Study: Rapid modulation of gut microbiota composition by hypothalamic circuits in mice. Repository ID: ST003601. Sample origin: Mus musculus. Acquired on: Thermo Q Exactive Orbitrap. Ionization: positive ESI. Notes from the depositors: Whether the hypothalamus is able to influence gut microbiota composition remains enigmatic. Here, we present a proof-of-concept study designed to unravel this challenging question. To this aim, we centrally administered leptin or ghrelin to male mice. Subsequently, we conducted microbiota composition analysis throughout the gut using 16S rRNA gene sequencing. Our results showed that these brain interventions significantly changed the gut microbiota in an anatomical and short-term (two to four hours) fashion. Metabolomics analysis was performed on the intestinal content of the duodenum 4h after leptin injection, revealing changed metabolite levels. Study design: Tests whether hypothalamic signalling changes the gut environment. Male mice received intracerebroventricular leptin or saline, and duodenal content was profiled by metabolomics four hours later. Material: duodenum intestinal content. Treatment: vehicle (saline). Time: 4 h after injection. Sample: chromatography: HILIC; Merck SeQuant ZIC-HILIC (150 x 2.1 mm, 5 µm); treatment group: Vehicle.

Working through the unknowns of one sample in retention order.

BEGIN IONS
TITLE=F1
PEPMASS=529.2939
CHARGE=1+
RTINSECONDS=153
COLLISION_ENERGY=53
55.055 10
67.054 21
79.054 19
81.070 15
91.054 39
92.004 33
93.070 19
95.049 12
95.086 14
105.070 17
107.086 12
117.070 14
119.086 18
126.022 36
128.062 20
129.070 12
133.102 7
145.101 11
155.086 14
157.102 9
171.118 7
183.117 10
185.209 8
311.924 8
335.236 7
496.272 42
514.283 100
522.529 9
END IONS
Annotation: Formula candidates: C26H45N2O7S+ (score 0.65, explains 92%). Assuming C26H45N2O7S+: assigned ions: 335.236 C16H35N2O3S+, 183.117 C14H15+, 171.118 C13H15+, 157.102 C12H13+, 155.086 C12H11+, 145.101 C11H13+, 133.102 C10H13+, 129.070 C10H9+, 126.022 C2H8NO3S+, 119.086 C9H11+, 117.070 C9H9+, 107.086 C8H11+, 105.070 C8H9+, 95.086 C7H11+, 95.049 C6H7O+, 93.070 C7H9+, 91.054 C7H7+, 81.070 C6H9+, 79.054 C6H7+, 67.054 C5H7+, 55.055 C4H7+.

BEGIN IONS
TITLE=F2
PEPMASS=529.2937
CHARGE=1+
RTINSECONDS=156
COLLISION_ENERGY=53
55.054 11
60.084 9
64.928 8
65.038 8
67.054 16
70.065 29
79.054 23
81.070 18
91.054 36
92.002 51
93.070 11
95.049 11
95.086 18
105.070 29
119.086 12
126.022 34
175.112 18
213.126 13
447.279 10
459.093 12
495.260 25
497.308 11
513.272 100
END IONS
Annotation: Small ions: 119.086 C9H11+, 105.070 C8H9+, 95.086 C7H11+, 95.049 C6H7O+, 93.070 C7H9+, 91.054 C7H7+, 81.070 C6H9+, 79.054 C6H7+, 70.065 C4H8N+, 67.054 C5H7+, 65.038 C5H5+, 55.054 C4H7+. Possible markers: 91.054 (benzyl or tropylium), 70.065 (proline immonium).

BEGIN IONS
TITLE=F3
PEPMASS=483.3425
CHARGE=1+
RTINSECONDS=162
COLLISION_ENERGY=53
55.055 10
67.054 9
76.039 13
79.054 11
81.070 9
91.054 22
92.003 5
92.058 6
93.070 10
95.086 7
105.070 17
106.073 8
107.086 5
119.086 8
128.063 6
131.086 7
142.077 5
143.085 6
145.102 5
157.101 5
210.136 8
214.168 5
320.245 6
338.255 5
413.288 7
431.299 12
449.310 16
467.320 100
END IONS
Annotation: Ion formula probably C26H47N2O6+.

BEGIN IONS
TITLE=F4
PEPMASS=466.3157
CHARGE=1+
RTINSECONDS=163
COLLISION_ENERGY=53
55.055 32 C4H7+
67.054 23 C5H7+
76.039 29 C2H6NO2+
79.054 25 C6H7+
81.070 21 C6H9+
91.054 51 C7H7+
92.058 11
93.070 20 C7H9+
95.085 19 C7H11+
105.070 37 C8H9+
106.073 15
107.085 13 C8H11+
117.070 12 C9H9+
119.085 17 C9H11+
128.062 14 C10H8+•
145.102 15 C11H13+
155.085 11 C12H11+
158.104 11
170.106 11
209.133 13 C16H17+
210.137 13
214.168 10
228.148 10
320.245 14
338.254 10 C16H36NO6+
413.289 61 C23H41O6+ (C3H3N lost)
431.299 100
449.310 48
END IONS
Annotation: Composition C26H44NO6+; not identified further.

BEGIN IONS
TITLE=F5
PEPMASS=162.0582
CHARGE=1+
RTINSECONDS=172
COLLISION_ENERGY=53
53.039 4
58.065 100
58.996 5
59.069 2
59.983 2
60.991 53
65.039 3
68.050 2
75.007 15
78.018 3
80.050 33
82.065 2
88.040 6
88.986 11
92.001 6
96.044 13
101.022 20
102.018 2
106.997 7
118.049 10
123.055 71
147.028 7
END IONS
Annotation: Ion formula probably C6H12NO2S+. Some main peaks are unassigned, so the spectrum may be mixed.

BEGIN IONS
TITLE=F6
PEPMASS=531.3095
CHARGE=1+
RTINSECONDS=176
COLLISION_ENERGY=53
53.039 4 C4H5+
55.055 7 C4H7+
67.054 12 C5H7+
76.112 5
79.054 12 C6H7+
81.070 11 C6H9+
91.054 26 C7H7+
92.003 21
92.058 5
93.070 7 C7H9+
95.049 6 C6H7O+
95.086 12 C7H11+
105.070 20 C8H9+
107.086 5 C8H11+
115.055 5 C9H7+
119.086 5 C9H11+
126.022 38 C2H8NO3S+
131.086 6 C10H11+
141.070 5 C11H9+
143.086 8 C11H11+
155.086 6 C12H11+
157.101 6 C12H13+
159.118 7 C12H15+
204.196 5 C11H26NO2+
342.788 5
354.252 6
497.276 100
515.288 27
END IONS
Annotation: Ion formula probably C26H47N2O7S+. This ion alone may not settle the call.

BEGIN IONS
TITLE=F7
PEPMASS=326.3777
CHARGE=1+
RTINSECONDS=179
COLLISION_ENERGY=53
53.003 10
55.054 9 C4H7+
56.932 8
57.070 83 C4H9+
58.066 93 C3H8N+
58.073 22
59.069 12
71.086 11 C5H11+
85.101 13 C6H13+
110.060 31
154.032 44
163.021 13
165.024 12
174.226 10
180.048 24
180.783 9
185.210 10
186.222 94 C12H28N+
187.225 100
196.120 10
220.977 9
END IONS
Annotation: Composition C22H48N+; not identified further.

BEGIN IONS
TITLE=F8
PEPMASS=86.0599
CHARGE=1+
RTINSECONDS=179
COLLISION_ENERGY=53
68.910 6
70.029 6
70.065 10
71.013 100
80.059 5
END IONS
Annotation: Ion formula probably C4H8NO+. Some main peaks are unassigned, so the spectrum may be mixed.

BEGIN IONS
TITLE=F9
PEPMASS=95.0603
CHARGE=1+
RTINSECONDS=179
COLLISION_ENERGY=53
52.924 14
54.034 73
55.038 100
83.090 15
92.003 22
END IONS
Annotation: Ion formula probably C5H7N2+. Some main peaks are unassigned, so the spectrum may be mixed.

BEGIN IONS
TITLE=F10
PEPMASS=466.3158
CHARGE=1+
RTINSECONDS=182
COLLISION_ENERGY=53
55.055 20 C4H7+
67.054 20 C5H7+
76.039 18 C2H6NO2+
79.054 23 C6H7+
81.070 24 C6H9+
91.054 61 C7H7+
92.002 14
93.070 18 C7H9+
95.049 17 C6H7O+
105.070 40 C8H9+
107.086 18 C8H11+
115.054 12 C9H7+
117.070 15 C9H9+
119.085 19 C9H11+
128.062 12 C10H8+•
129.070 12 C10H9+
131.086 12 C10H11+
133.101 14 C10H13+
141.070 18 C11H9+
143.086 13 C11H11+
145.101 12 C11H13+
155.086 11 C12H11+
157.101 15 C12H13+
169.101 12 C13H13+
209.132 11 C16H17+
412.286 12 C26H38NO3+ (3 H2O lost)
430.296 100 C26H40NO4+ (2 H2O lost)
448.303 26
END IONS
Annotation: [M+H]+ of C26H43NO6; probably glycocholic acid, CC(CCC(=O)NCC(=O)O)C1CCC2C3C(O)CC4CC(O)CCC4(C)C3CC(O)C12C or a near isomer. Class: Steroids and steroid derivatives.
Possible structures for C26H43NO6 [M+H]+ (probability): CC(CCC(=O)O)C1CCC2C3C(O)CC4CC(NCC(=O)O)CCC4(C)C3CC(O)C12C, p=30% | glycocholic acid, CC(CCC(=O)NCC(=O)O)C1CCC2C3C(O)CC4CC(O)CCC4(C)C3CC(O)C12C, p=7% | none of these, p=63%

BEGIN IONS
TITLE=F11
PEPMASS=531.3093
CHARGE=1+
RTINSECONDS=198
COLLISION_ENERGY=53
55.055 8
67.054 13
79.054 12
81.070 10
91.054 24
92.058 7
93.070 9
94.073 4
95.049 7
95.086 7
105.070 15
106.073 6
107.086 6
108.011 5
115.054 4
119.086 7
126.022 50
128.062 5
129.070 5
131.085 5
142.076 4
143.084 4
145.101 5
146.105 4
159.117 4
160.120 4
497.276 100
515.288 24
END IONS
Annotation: Small ions: 131.085 C10H11+, 119.086 C9H11+, 107.086 C8H11+, 105.070 C8H9+, 95.086 C7H11+, 95.049 C6H7O+, 93.070 C7H9+, 91.054 C7H7+, 81.070 C6H9+, 79.054 C6H7+, 67.054 C5H7+, 55.055 C4H7+. Possible markers: 91.054 (benzyl or tropylium).

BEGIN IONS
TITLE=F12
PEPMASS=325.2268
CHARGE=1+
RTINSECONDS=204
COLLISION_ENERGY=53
56.050 3
58.065 4 C3H8N+
65.039 14 C5H5+
84.081 14 C5H10N+
86.096 40 C5H12N+
91.054 100 C7H7+ benzyl/tropylium
233.165 6 C14H21N2O+ (C7H8 lost)
325.227 50 C21H29N2O+ precursor
END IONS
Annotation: [M]+ of C21H29N2O, probably Denatonium, CC[N+](CC)(CC(=O)Nc1c(C)cccc1C)Cc1ccccc1.
Possible structures for C21H29N2O [M]+ (probability): Denatonium, CC[N+](CC)(CC(=O)Nc1c(C)cccc1C)Cc1ccccc1, p=87% | none of these, p=13%

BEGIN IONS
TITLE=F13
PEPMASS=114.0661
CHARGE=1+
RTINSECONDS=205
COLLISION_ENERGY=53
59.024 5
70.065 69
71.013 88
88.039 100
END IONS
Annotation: Ion formula probably C4H8N3O+.

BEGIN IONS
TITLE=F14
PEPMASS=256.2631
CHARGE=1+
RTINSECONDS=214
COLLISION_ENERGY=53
57.070 6 C4H9+
58.065 100 C3H8N+
59.069 2
62.060 4 C2H8NO+
71.085 2
92.003 3
97.017 2
178.898 2
222.159 2
245.047 2
END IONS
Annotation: Tentatively 2-hydroxy-N,N-dimethyltetradecan-1-amine oxide, CCCCCCCCCCCCC(O)C[N+](C)(C)[O-] or a related isomer (C16H35NO2, [M+H-H2O]+).
Possible structures for C16H35NO2 [M+H-H2O]+ (probability): 2-hydroxy-N,N-dimethyltetradecan-1-amine oxide, CCCCCCCCCCCCC(O)C[N+](C)(C)[O-], p=56% | none of these, p=44%

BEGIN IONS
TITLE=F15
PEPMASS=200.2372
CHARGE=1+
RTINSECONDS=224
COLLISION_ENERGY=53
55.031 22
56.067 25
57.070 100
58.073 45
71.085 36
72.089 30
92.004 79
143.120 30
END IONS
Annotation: Composition C13H30N+; not identified further. Some main peaks are unassigned, so the spectrum may be mixed.

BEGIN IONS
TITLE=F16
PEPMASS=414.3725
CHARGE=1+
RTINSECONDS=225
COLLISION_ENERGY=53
55.055 43 C4H7+
67.054 19 C5H7+
68.032 14
69.070 20 C5H9+
70.065 100 C4H8N+
84.081 29 C5H10N+
91.054 27 C7H7+
92.000 33
92.006 41
105.070 32 C8H9+
114.870 20
129.070 24 C10H9+
183.149 45
210.222 25 C14H28N+
260.203 31
261.206 31
END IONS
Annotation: Ion formula probably C28H48NO+. This scan alone may not settle the call.

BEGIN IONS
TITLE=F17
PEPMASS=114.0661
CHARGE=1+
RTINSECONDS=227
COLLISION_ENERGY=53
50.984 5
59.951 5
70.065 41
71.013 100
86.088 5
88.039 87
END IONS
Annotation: Composition C4H8N3O+; not identified further. This scan alone may not settle the call. Some main peaks are unassigned, so the spectrum may be mixed.

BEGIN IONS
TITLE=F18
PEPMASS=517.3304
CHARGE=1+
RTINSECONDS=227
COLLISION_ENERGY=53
55.055 23 C4H7+
65.039 12 C5H5+
67.054 42 C5H7+
79.054 35 C6H7+
81.070 40 C6H9+
91.054 65 C7H7+
92.004 14
93.070 33 C7H9+
95.049 14 C6H7O+
95.086 22 C7H11+
105.045 14 C6H5N2+
105.070 48 C8H9+
106.073 12
107.085 27 C8H11+
109.101 14 C8H13+
117.070 15 C9H9+
119.086 25 C9H11+
121.102 15 C9H13+
126.022 33 C2H8NO3S+
128.018 45
131.086 16 C10H11+
133.101 16 C10H13+
135.117 15 C10H15+
145.102 12 C11H13+
147.117 14 C11H15+
466.285 99 C25H42N2O4S+•
484.295 77
502.306 100
END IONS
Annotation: Ion formula probably C26H49N2O6S+.

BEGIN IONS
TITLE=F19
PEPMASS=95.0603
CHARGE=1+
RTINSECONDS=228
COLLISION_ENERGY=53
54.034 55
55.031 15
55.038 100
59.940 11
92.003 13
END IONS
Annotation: Composition C5H7N2+; not identified further. Some main peaks are unassigned, so the spectrum may be mixed.
